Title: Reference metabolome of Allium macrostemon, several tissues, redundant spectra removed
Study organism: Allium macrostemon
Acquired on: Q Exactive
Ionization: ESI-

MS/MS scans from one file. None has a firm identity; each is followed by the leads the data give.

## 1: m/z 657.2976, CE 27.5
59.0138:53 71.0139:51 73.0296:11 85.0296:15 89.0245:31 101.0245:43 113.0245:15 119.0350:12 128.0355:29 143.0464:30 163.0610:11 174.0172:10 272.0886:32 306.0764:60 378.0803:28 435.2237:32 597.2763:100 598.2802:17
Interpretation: Ion C28H49O17-, likely [M+CH3COO]- of C26H46O15; structure open. Confidence 0.71.
Peaks:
597.2763 C26H45O15-
435.2237 C20H35O10-
378.0803 C14H18O12-•
163.0610 C6H11O5-
119.0350 C4H7O4-
113.0245 C5H5O3-
101.0245 C4H5O3-
89.0245 C3H5O3-
85.0296 C4H5O2-
73.0296 C3H5O2-
71.0139 C3H3O2-
59.0138 C2H3O2-

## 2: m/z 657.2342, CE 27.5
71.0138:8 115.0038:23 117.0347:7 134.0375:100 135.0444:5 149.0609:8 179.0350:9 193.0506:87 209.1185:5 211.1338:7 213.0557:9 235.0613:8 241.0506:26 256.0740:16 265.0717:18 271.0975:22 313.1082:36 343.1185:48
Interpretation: Tentative composition C37H37O11-. Confidence 0.80.
Peaks:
343.1185 C19H19O6-
313.1082 C18H17O5-
271.0975 C16H15O4-
265.0717 C13H13O6-
256.0740 C15H12O4-•
241.0506 C14H9O4-
235.0613 C12H11O5-
213.0557 C13H9O3-
211.1338 C12H19O3-
209.1185 C12H17O3-
193.0506 C10H9O4-
179.0350 C9H7O4-
149.0609 C9H9O2-
135.0444 C8H7O2-
134.0375 C8H6O2-•
117.0347 C8H5O-
115.0038 C4H3O4-
71.0138 C3H3O2-

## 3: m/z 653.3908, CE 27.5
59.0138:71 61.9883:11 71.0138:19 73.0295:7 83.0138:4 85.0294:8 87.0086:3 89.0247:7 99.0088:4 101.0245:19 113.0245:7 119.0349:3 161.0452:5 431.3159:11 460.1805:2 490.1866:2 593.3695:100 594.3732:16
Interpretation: Tentative composition C35H57O11-. Confidence 0.81.
Peaks:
593.3695 C33H53O9-
161.0452 C6H9O5-
113.0245 C5H5O3-
101.0245 C4H5O3-
99.0088 C4H3O3-
89.0247 C3H5O3-
85.0294 C4H5O2-
73.0295 C3H5O2-
71.0138 C3H3O2-
59.0138 C2H3O2-
